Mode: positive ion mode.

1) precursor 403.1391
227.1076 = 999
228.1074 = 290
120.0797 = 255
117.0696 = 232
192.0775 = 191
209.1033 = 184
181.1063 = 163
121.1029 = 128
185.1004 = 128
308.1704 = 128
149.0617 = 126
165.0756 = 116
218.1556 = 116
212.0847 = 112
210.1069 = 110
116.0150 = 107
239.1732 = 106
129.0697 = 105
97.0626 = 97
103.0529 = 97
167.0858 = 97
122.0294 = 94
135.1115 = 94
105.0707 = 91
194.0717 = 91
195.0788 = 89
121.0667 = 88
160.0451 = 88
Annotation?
Precursor loses C6H8O6 to 227.1076. Small ions: 129.0697 C10H9+, 117.0696 C9H9+, 105.0707 C8H9+. Formula: undetermined. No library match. RT = 2.5 min

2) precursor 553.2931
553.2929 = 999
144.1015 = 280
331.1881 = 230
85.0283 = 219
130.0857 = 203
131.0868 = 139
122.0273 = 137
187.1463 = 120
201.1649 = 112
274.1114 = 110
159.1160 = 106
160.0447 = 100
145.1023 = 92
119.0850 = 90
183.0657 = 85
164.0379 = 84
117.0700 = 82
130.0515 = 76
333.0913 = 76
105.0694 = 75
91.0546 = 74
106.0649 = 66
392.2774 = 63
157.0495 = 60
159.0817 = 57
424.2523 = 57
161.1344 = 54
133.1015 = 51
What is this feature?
Precursor loses C5H7NO3 to 424.2523. Small ions: 133.1015 C10H13+, 119.0850 C9H11+, 117.0700 C9H9+, 106.0649 C7H8N+, 105.0694 C8H9+, 91.0546 C7H7+, 85.0283 C4H5O2+. Possible markers: 91.0546 (benzyl or tropylium). Formula: undetermined. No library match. RT = 2.5 min

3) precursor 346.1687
179.1438 = 999 "C12H19O+"
239.1452 = 420 "C14H23OS+"
222.1845 = 209 "C14H24NO+"
240.1967 = 161 "C14H26NO2+"
133.1011 = 128 "C10H13+"
239.1174 = 113
180.1471 = 107
223.1679 = 103
91.0552 = 90 "C7H7+"
110.0738 = 88
217.0856 = 86 "C13H13O3+"
199.1514 = 76 "C12H23S+"
241.1492 = 72
95.0858 = 70 "C7H11+"
133.0693 = 68 "C6H13OS+"
126.0212 = 66 "C2H8NO3S+"
88.0387 = 62 "C3H6NO2+"
240.1479 = 61
173.0947 = 59
181.1528 = 58
147.0789 = 55
172.0797 = 54 "C8H14NOS+"
113.0063 = 53 "C5H5OS+"
286.1724 = 50
79.0573 = 49
203.1068 = 49 "C13H15O2+"
255.1751 = 48
284.1627 = 48
What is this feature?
Ion C16H28NO5S+, likely [M+H]+ of C16H27NO5S; structure open. This scan alone may not settle the call. (p = 0.71). RT = 2.5 min

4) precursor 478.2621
126.0214 = 999 "C2H8NO3S+"
353.2463 = 802 "C24H33O2+"
217.1581 = 703 "C15H21O+"
335.2373 = 666 "C24H31O+"
161.0973 = 659
330.2065 = 640 "C20H28NO3+"
304.2288 = 464
208.0636 = 448 "C7H14NO4S+"
163.1112 = 446 "C11H15O+"
286.2161 = 446 "C19H28NO+"
418.2575 = 440 "C24H36NO5+ (C2H4S lost)"
175.1484 = 417 "C13H19+"
175.1123 = 415 "C12H15O+"
159.1169 = 393 "C12H15+"
478.2605 = 390 "C26H40NO5S+ precursor"
123.0557 = 362
147.1174 = 341 "C11H15+"
419.2632 = 309 "C25H39O3S+ (CHNO2 lost)"
199.1457 = 280
173.1339 = 268
177.1277 = 259 "C12H17O+"
119.0847 = 257 "C9H11+"
211.1459 = 255
189.1276 = 246 "C13H17O+"
131.0851 = 231 "C10H11+"
342.1730 = 230 "C17H28NO4S+"
213.1640 = 220 "C16H21+"
460.2510 = 217 "C26H38NO4S+ (H2O lost)"
Which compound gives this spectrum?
Ion C26H40NO5S+, likely [M+H]+ of C26H39NO5S; structure open. (p = 0.84). RT = 2.5 min.
Structure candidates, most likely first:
CC(CCC(=O)NCCS(=O)(=O)O)C1CCC2C3C=CC4=CC(=O)CCC4(C)C3CCC12C as [M+H]+ (in silico) (0.18)
CC(CCC(=O)NCCS(=O)(=O)O)C1CCC2C3C(O)CC4=CC(=O)CCC4(C)C3CCC12C as [M+H-H2O]+ (0.04)
none of these (0.78)

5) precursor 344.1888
239.1452 = 999 "C14H23OS+"
222.1844 = 472 "C14H24NO+"
223.1876 = 188
240.1518 = 159 "C17H20O+•"
127.0203 = 138 "C6H7OS+"
212.1537 = 135
219.1344 = 121
241.1388 = 117
139.0238 = 115
241.1121 = 115 "C12H19NO2S+•"
240.1952 = 108 "C14H26NO2+"
101.0420 = 103 "C5H9S+"
110.0655 = 100
187.1363 = 99
159.1205 = 97 "C9H19S+"
95.0855 = 96 "C7H11+"
220.1422 = 94
246.1882 = 94 "C13H28NOS+ (C4H2O3 lost)"
131.0884 = 91 "C7H15S+"
284.1671 = 88 "C15H26NO2S+ (C2H4O2 lost)"
280.1695 = 87
344.1882 = 87 "C17H30NO4S+ precursor"
107.0872 = 85
93.0732 = 83
130.0658 = 83 "C9H8N+"
153.0339 = 80
220.2055 = 76 "C15H26N+"
171.1211 = 74 "C10H19S+"
What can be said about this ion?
Ion formula probably C17H30NO4S+. This scan alone may not settle the call. (p = 0.71). RT = 2.6 min

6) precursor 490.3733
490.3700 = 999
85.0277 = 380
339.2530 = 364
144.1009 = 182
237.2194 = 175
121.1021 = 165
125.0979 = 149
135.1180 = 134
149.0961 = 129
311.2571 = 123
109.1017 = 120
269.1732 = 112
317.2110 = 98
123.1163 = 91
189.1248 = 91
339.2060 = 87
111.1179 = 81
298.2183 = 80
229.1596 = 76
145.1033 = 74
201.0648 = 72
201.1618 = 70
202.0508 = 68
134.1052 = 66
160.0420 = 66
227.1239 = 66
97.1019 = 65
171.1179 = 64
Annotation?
Small ions: 171.1179 C13H15+, 123.1163 C9H15+, 121.1021 C9H13+, 109.1017 C8H13+, 97.1019 C7H13+, 85.0277 C4H5O2+. Formula: undetermined. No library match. RT = 2.6 min

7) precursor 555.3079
555.3089 = 999 "C28H47N2O7S+ precursor"
333.2042 = 546
130.0492 = 303 "C5H8NO3+"
85.0291 = 265 "C4H5O2+"
144.1011 = 235 "C7H14NO2+"
121.1032 = 204
189.1649 = 191 "C14H21+"
109.1025 = 178
119.0844 = 168
133.1008 = 161 "C10H13+"
213.1642 = 149 "C16H21+"
105.0661 = 145 "C3H9N2O2+"
143.0854 = 145 "C11H11+"
93.0704 = 144 "C7H9+"
502.2959 = 144 "C26H46O7S+•"
553.2910 = 141
122.0272 = 138 "C3H8NO2S+"
147.1178 = 134 "C11H15+"
164.0375 = 132 "C5H10NO3S+"
321.2579 = 131
184.0685 = 128
145.1058 = 122
157.1019 = 120 "C12H13+"
163.1468 = 115
130.0885 = 111
126.0215 = 108 "C2H8NO3S+"
375.2770 = 108 "C23H37NO3+•"
274.1159 = 107 "C11H18N2O6+•"
Best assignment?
Ion formula probably C28H47N2O7S+. This scan alone may not settle the call. (p = 0.76). RT = 2.6 min

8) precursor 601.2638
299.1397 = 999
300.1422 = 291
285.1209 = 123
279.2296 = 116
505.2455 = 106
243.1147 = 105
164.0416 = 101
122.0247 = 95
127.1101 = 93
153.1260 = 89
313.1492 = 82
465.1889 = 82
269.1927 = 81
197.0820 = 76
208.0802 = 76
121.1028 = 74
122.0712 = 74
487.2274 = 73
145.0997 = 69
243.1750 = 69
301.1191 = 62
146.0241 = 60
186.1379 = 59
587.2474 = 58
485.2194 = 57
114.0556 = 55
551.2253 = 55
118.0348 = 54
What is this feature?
Small ions: 114.0556 C5H8NO2+. Formula: undetermined. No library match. RT = 2.6 min

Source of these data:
Species: Mus musculus
Acquired on: impact
Material: feces
Genotype: ApoE knockout
Title: ApoE-Knockout Mice Hypoxia Antibiotics
Tags: Fecal, Mouse, Hypoxia
